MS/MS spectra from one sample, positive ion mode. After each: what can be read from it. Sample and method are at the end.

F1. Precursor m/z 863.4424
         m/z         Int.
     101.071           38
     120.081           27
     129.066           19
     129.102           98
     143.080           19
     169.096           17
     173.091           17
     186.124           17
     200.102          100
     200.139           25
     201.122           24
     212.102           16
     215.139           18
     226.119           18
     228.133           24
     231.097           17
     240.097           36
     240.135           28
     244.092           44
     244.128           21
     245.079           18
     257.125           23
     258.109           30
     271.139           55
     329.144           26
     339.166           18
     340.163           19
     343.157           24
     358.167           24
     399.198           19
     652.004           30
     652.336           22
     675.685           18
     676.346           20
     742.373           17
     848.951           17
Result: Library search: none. Formula: undetermined. Low-mass fragments fit 101.071 C4H9N2O+. Observed at 455 s.

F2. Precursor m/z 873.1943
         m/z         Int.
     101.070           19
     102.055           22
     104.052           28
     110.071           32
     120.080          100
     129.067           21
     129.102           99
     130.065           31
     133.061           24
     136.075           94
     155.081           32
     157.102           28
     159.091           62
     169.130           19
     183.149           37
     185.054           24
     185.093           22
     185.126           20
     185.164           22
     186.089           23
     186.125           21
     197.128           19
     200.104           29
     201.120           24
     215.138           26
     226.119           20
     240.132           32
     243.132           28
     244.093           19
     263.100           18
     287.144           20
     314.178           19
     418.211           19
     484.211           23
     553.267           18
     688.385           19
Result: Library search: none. Formula: undetermined. Low-mass fragments fit 130.065 C9H8N+, 102.055 C4H8NO2+, 101.070 C4H9N2O+. Observed at 461 s.

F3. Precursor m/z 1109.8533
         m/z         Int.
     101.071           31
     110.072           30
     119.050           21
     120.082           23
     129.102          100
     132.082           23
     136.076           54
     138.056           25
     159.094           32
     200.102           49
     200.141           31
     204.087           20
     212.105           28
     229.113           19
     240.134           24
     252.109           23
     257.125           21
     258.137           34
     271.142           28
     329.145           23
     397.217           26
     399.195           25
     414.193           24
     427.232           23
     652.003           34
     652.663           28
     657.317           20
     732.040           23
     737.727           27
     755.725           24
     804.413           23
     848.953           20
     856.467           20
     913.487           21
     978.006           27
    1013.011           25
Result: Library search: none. Formula: undetermined. Low-mass fragments fit 101.071 C4H9N2O+. Observed at 454 s.

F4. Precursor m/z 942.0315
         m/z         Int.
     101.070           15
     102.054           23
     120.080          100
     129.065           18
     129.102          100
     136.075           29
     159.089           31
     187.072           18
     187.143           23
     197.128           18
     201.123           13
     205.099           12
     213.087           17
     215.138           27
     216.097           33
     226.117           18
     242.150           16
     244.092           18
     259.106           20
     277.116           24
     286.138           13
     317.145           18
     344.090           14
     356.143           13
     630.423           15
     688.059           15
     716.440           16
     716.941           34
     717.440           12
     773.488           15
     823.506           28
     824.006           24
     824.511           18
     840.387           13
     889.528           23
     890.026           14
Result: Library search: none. Formula: undetermined. Low-mass fragments fit 102.054 C4H8NO2+, 101.070 C4H9N2O+. Observed at 457 s.

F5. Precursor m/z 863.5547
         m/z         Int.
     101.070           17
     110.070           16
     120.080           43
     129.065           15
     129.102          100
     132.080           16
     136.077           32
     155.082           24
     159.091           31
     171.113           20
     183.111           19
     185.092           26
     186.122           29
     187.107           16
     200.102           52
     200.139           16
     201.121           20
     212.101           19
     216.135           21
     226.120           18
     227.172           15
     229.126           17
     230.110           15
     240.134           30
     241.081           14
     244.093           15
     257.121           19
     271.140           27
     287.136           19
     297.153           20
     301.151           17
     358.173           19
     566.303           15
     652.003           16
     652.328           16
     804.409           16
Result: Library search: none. Formula: undetermined. Low-mass fragments fit 101.070 C4H9N2O+. Observed at 454 s.

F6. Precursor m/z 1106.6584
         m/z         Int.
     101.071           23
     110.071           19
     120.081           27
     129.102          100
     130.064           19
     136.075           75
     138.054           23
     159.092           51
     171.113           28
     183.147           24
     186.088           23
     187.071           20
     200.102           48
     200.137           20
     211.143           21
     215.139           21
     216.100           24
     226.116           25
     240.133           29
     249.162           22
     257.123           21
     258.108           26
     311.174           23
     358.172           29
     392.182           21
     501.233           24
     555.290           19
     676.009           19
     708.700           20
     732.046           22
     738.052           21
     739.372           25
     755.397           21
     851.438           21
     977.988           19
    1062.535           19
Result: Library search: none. Formula: undetermined. Low-mass fragments fit 101.071 C4H9N2O+. Observed at 456 s.

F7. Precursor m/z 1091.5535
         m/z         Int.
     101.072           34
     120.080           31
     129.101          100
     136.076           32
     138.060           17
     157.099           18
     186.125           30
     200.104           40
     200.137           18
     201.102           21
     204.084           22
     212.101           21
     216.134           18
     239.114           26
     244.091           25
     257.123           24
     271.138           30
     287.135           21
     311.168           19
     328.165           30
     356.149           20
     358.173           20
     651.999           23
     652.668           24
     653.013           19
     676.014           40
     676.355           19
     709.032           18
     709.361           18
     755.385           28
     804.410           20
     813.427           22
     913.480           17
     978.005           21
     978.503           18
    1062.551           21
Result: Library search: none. Formula: undetermined. Low-mass fragments fit 136.076 C8H10NO+, 101.072 C4H9N2O+. Observed at 465 s.

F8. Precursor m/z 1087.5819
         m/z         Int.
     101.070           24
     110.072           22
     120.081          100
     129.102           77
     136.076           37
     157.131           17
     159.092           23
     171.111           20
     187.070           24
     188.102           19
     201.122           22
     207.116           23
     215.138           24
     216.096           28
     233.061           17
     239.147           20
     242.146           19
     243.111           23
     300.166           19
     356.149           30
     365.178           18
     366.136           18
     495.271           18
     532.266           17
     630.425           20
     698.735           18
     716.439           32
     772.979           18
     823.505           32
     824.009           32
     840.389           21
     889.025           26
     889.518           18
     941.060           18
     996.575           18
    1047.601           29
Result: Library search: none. Formula: undetermined. Low-mass fragments fit 101.070 C4H9N2O+. Observed at 454 s.

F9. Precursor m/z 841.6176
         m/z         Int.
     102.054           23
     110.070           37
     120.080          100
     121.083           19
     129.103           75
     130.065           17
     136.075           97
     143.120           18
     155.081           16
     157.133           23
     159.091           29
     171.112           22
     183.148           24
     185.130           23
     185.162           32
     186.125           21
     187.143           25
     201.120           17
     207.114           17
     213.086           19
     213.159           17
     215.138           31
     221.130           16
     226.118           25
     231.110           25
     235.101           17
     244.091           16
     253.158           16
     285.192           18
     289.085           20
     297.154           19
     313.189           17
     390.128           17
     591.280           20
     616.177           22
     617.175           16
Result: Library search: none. Formula: undetermined. Low-mass fragments fit 130.065 C9H8N+, 102.054 C4H8NO2+. Observed at 455 s.

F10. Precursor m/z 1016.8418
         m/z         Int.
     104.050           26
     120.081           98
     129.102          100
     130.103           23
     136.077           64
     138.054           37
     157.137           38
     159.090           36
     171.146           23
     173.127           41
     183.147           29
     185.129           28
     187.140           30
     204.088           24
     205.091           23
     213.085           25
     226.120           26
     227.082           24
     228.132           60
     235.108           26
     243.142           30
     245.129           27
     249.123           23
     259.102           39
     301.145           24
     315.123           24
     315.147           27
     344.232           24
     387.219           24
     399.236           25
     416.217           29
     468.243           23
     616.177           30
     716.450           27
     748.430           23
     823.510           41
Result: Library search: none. Formula: undetermined. Low-mass fragments fit 104.050 C7H6N+. Observed at 461 s.

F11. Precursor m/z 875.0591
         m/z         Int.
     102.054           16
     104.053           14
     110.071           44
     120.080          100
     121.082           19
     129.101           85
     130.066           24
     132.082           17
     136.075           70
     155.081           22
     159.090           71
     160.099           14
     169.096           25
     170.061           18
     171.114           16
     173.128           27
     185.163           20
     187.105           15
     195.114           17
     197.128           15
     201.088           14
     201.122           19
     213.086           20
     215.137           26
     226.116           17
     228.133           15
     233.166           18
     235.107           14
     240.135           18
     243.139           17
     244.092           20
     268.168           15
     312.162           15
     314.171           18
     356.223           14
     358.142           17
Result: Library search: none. Formula: undetermined. Low-mass fragments fit 102.054 C4H8NO2+. Observed at 464 s.

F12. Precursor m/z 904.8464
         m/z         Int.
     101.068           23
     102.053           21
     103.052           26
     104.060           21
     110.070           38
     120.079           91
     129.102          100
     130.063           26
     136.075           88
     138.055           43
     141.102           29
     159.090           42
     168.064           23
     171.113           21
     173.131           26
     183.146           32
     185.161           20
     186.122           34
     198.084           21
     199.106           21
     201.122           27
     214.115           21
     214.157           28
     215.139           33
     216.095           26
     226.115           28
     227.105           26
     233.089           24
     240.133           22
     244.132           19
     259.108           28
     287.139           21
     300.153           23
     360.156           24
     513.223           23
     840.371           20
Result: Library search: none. Formula: undetermined. Low-mass fragments fit 141.102 C7H13N2O+, 102.053 C4H8NO2+. Observed at 464 s.

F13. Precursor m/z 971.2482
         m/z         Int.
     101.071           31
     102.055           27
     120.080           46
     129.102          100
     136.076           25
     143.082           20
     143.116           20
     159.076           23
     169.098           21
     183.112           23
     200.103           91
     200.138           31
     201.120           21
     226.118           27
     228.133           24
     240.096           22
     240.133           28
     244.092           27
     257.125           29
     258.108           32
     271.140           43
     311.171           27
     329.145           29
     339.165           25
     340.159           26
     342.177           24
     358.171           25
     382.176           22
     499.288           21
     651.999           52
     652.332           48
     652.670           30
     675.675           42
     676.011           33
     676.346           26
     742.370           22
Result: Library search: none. Formula: undetermined. Low-mass fragments fit 136.076 C8H10NO+, 102.055 C4H8NO2+, 101.071 C4H9N2O+. Observed at 455 s.

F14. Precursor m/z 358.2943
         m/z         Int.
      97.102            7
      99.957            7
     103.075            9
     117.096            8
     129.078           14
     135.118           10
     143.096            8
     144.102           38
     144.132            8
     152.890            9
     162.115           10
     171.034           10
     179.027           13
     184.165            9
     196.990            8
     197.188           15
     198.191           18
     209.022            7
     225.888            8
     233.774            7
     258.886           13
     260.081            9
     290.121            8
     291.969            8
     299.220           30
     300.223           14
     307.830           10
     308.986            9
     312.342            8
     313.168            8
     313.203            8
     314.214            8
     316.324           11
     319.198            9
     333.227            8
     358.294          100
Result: Best ion formula, uncertain: C20H40NO4+. Observed at 467 s.

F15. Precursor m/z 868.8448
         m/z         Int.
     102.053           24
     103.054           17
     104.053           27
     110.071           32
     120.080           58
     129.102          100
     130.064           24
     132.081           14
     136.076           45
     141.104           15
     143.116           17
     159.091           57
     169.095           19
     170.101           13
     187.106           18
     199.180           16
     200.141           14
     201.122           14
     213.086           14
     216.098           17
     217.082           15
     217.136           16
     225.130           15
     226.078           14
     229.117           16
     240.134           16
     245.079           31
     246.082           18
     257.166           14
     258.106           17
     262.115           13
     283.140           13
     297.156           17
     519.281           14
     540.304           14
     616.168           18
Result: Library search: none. Formula: undetermined. Low-mass fragments fit 170.101 C6H12N5O+, 132.081 C9H10N+, 103.054 C8H7+, 102.053 C4H8NO2+. Observed at 453 s.

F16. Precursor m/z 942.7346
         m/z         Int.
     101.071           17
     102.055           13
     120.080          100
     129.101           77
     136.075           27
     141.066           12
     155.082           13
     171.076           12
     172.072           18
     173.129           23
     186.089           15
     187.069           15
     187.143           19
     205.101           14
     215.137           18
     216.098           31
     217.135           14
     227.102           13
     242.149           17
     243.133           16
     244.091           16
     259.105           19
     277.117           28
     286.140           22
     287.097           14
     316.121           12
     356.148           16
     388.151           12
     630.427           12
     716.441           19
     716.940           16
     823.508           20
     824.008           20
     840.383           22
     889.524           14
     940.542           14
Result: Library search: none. Formula: undetermined. Low-mass fragments fit 102.055 C4H8NO2+, 101.071 C4H9N2O+. Observed at 456 s.

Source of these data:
Organism: Homo sapiens
Acquired on: maXis
This injection: method: aqueous extract, maXis; material: gastrointestinal mucosal biopsy or stool
Data set: Human dataset
Accession: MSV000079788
